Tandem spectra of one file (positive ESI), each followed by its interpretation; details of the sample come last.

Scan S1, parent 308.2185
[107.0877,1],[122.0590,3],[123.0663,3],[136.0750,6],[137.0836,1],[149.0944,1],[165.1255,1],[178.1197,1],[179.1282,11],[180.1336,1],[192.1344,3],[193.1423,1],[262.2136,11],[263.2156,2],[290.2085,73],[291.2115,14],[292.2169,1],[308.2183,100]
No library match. No confident formula. Neutral losses: H2O to 290.2085, CH2O2 to 262.2136. It comes off at 4.2 min.

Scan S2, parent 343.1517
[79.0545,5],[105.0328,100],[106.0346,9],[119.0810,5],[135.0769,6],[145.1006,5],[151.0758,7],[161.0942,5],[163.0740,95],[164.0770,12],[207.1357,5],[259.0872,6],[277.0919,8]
[M+H]+ of C20H22O5; best candidate, uncertain: Di(propylene glycol) dibenzoate, CC(COCC(C)OC(=O)c1ccccc1)OC(=O)c1ccccc1. Likely class: Benzene and substituted derivatives. (p = 0.59). It comes off at 4.0 min.
Chance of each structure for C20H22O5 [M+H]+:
Di(propylene glycol) dibenzoate, CC(COCC(C)OC(=O)c1ccccc1)OC(=O)c1ccccc1: 59%
2-(2-benzoyloxypropoxy)propyl benzoate, CC(COC(=O)c1ccccc1)OCC(C)OC(=O)c1ccccc1: 11%
3-(3-benzoyloxypropoxy)propyl benzoate, O=C(OCCCOCCCOC(=O)c1ccccc1)c1ccccc1: 10%
2-(1-benzoyloxypropan-2-yloxy)propyl benzoate, CC(COC(=O)c1ccccc1)OC(C)COC(=O)c1ccccc1: 9%
other: 11%
Peaks:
163.0740 C10H11O2+
151.0758 C9H11O2+
145.1006 C11H13+
105.0328 C7H5O+
79.0545 C6H7+

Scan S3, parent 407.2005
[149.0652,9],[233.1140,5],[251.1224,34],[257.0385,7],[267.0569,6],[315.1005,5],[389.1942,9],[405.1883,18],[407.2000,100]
Tentative composition C20H32NaO7+. A better scan would help confirm this. It comes off at 4.1 min.

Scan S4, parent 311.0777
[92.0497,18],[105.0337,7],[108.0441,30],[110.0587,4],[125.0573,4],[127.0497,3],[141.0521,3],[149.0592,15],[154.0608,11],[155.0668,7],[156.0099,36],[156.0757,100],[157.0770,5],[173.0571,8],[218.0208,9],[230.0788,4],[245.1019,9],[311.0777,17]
Tentatively Sulfadimethoxine, COc1cc(NS(=O)(=O)c2ccc(N)cc2)nc(OC)n1 or a related isomer (C12H14N4O4S, [M+H]+). A better scan would help confirm this. (p = 0.62). It comes off at 3.9 min.
Chance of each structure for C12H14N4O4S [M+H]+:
Sulfadimethoxine, COc1cc(NS(=O)(=O)c2ccc(N)cc2)nc(OC)n1: 50%
sulphamoprine, COc1cc(OC)nc(NS(=O)(=O)c2ccc(N)cc2)n1: 6%
Sulfadoxine, COc1ncnc(NS(=O)(=O)c2ccc(N)cc2)c1OC: 3%
other: 41%
Peaks:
245.1019 C12H13N4O2+ (H2O2S lost)
173.0571 C6H9N2O4+
156.0757 C6H10N3O2+
154.0608 C6H8N3O2+
149.0592 C9H9O2+
108.0441 C6H6NO+
105.0337 C7H5O+
92.0497 C6H6N+

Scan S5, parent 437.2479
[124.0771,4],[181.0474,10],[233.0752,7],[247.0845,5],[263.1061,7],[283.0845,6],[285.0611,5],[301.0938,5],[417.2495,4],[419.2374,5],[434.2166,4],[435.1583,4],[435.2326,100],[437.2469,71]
Tentative composition C22H38NaO7+. A better scan would help confirm this. It comes off at 4.2 min.

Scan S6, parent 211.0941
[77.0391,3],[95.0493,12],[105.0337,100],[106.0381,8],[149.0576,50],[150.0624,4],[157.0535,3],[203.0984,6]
[M+H]+ of C11H14O4; best candidate, uncertain: 2-(2-Hydroxyethoxy)ethyl benzoate, O=C(OCCOCCO)c1ccccc1. A better scan would help confirm this. (p = 0.63). It comes off at 4.2 min.
Chance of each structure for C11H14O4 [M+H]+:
2-(2-Hydroxyethoxy)ethyl benzoate, O=C(OCCOCCO)c1ccccc1: 63%
other: 37%
Peaks:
105.0337 C7H5O+
95.0493 C6H7O+

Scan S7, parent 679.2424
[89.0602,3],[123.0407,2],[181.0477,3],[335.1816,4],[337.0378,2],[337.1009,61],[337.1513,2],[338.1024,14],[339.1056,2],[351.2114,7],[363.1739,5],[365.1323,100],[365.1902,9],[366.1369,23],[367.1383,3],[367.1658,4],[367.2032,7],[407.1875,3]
Tentative composition C34H40NaO13+. This ion alone may not settle the call. (p = 0.69). It comes off at 4.2 min.

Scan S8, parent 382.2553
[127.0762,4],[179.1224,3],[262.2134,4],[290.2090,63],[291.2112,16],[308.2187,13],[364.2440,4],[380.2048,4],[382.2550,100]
Tentative composition C21H36NO5+. A better scan would help confirm this. (p = 0.84). It comes off at 4.1 min.
Peaks:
382.2550 precursor
127.0762 C7H11O2+

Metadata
Species: Homo sapiens
MS platform: maXis
Preparation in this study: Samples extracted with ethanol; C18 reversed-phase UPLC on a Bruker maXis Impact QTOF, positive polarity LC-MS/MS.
Material: skin swab
Method: C18 RP-UPLC maXis Impact positive mode
Clinical group: healthy late preterm infant
MassIVE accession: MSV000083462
